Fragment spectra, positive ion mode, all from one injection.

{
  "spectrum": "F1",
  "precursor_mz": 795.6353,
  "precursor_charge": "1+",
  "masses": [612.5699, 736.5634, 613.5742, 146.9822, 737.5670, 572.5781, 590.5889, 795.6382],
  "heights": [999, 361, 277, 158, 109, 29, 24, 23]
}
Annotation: Likely formula C44H89N2O6P ([M+Na]+, ion C44H89N2NaO6P+). RT 1364 s.
Peaks: 795.6382 C44H89N2NaO6P+ precursor; 736.5634 C41H80NNaO6P+; 146.9822 C2H5NaO4P+

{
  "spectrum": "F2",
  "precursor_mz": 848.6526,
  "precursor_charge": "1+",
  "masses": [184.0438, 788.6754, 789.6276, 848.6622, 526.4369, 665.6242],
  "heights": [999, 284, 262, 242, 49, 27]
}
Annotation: Best ion formula, uncertain: C50H91NO7P+. A better scan would help confirm this. RT 1366 s.
Peaks: 848.6622 C50H91NO7P+ precursor; 526.4369 C31H61NO3P+

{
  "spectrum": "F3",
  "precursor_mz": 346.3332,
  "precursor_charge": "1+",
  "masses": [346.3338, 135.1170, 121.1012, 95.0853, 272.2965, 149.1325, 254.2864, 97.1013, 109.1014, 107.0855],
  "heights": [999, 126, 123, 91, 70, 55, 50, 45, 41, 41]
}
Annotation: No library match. Tentative formulas, best first: C20H44NO3+ 0.19. Fragments with one fitting formula: 135.1170 C10H15+, 121.1012 C9H13+, 109.1014 C8H13+, 107.0855 C8H11+, 97.1013 C7H13+, 95.0853 C7H11+. RT 1366 s.

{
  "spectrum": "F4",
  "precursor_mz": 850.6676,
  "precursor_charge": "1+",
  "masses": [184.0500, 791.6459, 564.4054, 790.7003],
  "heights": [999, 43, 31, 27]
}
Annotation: The ion is C50H93NO7P+. A better scan would help confirm this. RT 1376 s.

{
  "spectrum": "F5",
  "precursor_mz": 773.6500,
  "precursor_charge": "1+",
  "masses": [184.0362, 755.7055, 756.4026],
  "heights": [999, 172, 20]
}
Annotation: Likely formula C44H89N2O6P ([M+H]+, ion C44H90N2O6P+). A better scan would help confirm this. RT 1380 s.
Peaks: 184.0362 C4H11NO5P+

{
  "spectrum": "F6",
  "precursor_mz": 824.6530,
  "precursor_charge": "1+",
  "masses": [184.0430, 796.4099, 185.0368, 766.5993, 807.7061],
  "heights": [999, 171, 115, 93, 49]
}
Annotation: Best ion formula, uncertain: C48H91NO7P+. RT 1381 s.
Peaks: 185.0368 C8H10O3P+

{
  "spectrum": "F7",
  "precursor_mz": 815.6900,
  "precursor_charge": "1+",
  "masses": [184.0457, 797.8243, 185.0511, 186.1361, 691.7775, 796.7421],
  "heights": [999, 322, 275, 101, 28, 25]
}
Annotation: Best ion formula, uncertain: C47H94N2O6P+. What was isolated is the M+2 isotope of that ion. RT 1385 s.

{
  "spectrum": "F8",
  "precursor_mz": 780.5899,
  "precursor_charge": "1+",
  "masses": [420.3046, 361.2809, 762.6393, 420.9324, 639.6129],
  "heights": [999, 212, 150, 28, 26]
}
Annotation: Best ion formula, uncertain: C45H83NO7P+. A better scan would help confirm this. RT 1387 s.

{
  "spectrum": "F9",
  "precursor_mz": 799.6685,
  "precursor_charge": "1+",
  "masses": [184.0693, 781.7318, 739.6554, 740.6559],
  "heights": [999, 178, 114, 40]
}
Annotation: Best ion formula, uncertain: C46H92N2O6P+. RT 1389 s.

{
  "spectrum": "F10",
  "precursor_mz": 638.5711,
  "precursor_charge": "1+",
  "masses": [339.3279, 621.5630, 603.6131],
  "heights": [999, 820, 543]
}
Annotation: Best ion formula, uncertain: C39H76NO5+. A better scan would help confirm this. RT 1404 s.

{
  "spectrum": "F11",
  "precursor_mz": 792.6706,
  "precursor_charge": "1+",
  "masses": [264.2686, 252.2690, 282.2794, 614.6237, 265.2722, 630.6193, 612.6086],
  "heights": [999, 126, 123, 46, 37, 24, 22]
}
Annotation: Probably HexCer 42:2;O2, C48H91NO8, as [M+H-H2O]+. RT 1411 s.
Peaks: 614.6237 C42H80NO+; 282.2794 C18H36NO+; 264.2686 C18H34N+; 252.2690 C17H34N+

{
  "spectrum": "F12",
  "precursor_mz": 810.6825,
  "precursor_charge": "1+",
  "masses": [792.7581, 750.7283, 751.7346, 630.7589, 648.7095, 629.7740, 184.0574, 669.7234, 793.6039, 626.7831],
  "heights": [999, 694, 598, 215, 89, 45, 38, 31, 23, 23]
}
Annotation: The ion is C48H92NO8+. A better scan would help confirm this. Much of the strong signal is not assigned to this ion. RT 1413 s.

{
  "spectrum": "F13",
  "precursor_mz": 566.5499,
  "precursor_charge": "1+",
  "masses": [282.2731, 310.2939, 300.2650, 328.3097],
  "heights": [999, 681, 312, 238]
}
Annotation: Best ion formula, uncertain: C36H72NO3+. A better scan would help confirm this. Much of the strong signal is not assigned to this ion. RT 1414 s.

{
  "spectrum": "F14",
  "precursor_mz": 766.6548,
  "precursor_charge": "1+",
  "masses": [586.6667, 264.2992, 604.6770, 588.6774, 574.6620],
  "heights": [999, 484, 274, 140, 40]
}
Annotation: The ion is C46H88NO7+. A better scan would help confirm this. RT 1415 s.

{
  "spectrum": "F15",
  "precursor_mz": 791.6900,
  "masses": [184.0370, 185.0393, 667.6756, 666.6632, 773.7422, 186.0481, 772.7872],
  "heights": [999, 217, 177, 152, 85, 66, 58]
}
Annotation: Tentatively the lipid SM 40:0;O2 (C45H93N2O6P, [M+H]+). What was isolated is the M+2 isotope of that ion. RT 1420 s.

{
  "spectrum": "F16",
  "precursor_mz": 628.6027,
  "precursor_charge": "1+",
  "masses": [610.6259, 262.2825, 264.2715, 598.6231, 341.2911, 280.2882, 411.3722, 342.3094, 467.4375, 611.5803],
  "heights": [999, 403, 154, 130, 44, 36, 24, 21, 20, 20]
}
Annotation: The ion is C42H78NO2+. A better scan would help confirm this. Much of the strong signal is not assigned to this ion. RT 1423 s.

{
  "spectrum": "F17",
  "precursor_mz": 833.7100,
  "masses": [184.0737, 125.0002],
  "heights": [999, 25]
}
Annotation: Probably SM 42:0;O3, C47H97N2O7P, as [M+H]+. RT 1424 s.
Peaks: 184.0737 C5H15NO4P+

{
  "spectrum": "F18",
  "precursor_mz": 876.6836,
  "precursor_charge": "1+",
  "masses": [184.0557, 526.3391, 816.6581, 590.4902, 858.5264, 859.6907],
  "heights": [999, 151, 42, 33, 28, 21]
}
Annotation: Best ion formula, uncertain: C52H95NO7P+. A better scan would help confirm this. RT 1428 s.

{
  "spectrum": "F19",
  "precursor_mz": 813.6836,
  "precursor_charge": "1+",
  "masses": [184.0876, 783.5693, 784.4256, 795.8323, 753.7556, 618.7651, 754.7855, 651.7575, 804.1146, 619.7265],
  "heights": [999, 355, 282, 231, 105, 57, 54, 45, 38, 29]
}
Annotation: Likely formula C47H93N2O6P ([M+H]+, ion C47H94N2O6P+). Likely class: Sphingolipids. A better scan would help confirm this. RT 1431 s.
Peaks: 184.0876 C13H12O+•

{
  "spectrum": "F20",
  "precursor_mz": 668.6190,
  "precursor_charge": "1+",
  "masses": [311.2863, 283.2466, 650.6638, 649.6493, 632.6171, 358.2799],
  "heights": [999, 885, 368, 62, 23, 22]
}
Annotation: Best ion formula, uncertain: C41H82NO5+. A better scan would help confirm this. Much of the strong signal is not assigned to this ion. RT 1434 s.

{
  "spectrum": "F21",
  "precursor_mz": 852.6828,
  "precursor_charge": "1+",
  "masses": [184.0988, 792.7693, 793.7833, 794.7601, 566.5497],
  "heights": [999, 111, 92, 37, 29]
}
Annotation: Best ion formula, uncertain: C50H95NO7P+. A better scan would help confirm this. RT 1440 s.

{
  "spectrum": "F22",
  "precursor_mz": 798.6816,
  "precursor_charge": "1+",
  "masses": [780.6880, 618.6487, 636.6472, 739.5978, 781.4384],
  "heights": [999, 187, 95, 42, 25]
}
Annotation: Best ion formula, uncertain: C47H92NO8+. Much of the strong signal is not assigned to this ion. RT 1442 s.

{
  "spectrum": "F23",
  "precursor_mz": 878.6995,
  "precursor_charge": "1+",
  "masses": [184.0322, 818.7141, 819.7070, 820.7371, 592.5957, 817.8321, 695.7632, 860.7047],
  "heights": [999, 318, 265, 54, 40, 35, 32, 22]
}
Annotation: Best ion formula, uncertain: C52H97NO7P+. A better scan would help confirm this. RT 1445 s.

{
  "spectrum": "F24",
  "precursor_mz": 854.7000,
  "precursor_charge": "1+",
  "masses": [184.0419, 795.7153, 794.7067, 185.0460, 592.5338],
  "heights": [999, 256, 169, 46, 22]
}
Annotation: Best ion formula, uncertain: C50H97NO7P+. A better scan would help confirm this. RT 1446 s.

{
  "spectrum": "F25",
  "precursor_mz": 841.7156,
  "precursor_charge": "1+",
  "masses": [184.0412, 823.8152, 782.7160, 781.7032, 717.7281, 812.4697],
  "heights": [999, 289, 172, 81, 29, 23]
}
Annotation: Best ion formula, uncertain: C49H98N2O6P+. A better scan would help confirm this. RT 1450 s.

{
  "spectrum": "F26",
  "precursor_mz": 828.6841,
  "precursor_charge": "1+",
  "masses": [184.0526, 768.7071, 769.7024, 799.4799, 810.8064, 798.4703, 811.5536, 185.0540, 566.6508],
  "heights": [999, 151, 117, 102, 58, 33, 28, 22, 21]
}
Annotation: [M+H]+ of PC O-40:2, C48H94NO7P. A better scan would help confirm this. RT 1451 s.

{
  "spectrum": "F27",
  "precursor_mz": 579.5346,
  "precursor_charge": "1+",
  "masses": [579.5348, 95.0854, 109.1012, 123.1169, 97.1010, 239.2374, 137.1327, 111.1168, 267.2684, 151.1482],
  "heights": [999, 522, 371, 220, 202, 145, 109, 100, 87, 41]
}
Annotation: Best ion formula, uncertain: C37H71O4+. RT 1454 s.
Peaks: 579.5348 C37H71O4+ precursor; 267.2684 C18H35O+; 239.2374 C16H31O+; 151.1482 C11H19+; 137.1327 C10H17+; 123.1169 C9H15+; 111.1168 C8H15+; 109.1012 C8H13+; 97.1010 C7H13+; 95.0854 C7H11+

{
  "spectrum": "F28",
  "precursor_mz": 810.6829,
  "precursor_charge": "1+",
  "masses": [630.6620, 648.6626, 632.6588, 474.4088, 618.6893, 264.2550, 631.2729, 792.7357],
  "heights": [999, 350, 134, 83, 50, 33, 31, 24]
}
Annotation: The ion is C48H92NO8+. A better scan would help confirm this. RT 1454 s.

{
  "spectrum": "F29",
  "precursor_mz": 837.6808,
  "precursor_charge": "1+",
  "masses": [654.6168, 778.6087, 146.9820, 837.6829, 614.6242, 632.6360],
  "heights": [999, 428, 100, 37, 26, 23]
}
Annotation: Probably SM 42:1;O2, C47H95N2O6P, as [M+Na]+. RT 1456 s.
Peaks: 837.6829 C47H95N2NaO6P+ precursor; 778.6087 C44H86NNaO6P+; 146.9820 C2H5NaO4P+

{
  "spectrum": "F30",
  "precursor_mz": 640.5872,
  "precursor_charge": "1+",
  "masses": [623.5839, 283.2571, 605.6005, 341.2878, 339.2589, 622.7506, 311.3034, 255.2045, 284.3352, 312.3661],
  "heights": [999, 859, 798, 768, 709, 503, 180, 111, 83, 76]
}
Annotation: Best ion formula, uncertain: C39H78NO5+. Much of the strong signal is not assigned to this ion. RT 1461 s.

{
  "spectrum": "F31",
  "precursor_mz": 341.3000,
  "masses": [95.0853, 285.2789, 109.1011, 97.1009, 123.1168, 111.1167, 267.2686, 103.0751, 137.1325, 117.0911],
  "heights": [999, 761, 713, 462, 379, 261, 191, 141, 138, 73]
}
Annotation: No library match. No confident formula. Fragments with one fitting formula: 137.1325 C10H17+, 123.1168 C9H15+, 117.0911 C6H13O2+, 111.1167 C8H15+, 109.1011 C8H13+, 97.1009 C7H13+, 95.0853 C7H11+. RT 1461 s.

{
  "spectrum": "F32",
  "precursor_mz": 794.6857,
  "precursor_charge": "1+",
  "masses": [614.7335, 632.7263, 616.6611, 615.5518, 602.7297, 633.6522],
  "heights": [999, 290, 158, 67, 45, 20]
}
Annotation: The ion is C48H92NO7+. A better scan would help confirm this. Much of the strong signal is not assigned to this ion. RT 1467 s.

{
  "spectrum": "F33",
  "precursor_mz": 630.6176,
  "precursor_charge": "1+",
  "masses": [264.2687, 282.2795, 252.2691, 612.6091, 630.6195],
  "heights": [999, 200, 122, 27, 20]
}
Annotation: Tentatively the lipid Cer 42:2;O2 (C42H81NO3, [M+H-H2O]+). RT 1468 s.
Peaks: 630.6195 C42H80NO2+ precursor; 282.2795 C18H36NO+; 264.2687 C18H34N+; 252.2691 C17H34N+

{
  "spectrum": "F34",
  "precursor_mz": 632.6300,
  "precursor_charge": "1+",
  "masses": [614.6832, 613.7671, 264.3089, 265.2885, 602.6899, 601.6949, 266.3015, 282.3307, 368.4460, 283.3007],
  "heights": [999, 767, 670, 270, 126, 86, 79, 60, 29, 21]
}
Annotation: Likely inorganic or metal-containing ion. RT 1469 s.

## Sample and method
Species: Homo sapiens
Mass spectrometer: LTQ Velos ETD
Study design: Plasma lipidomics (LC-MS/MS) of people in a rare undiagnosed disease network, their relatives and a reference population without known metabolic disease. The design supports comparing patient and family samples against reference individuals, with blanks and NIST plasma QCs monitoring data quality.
Material: blood plasma
Clinical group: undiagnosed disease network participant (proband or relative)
Method: LC-MS/MS lipidomics positive mode
Title: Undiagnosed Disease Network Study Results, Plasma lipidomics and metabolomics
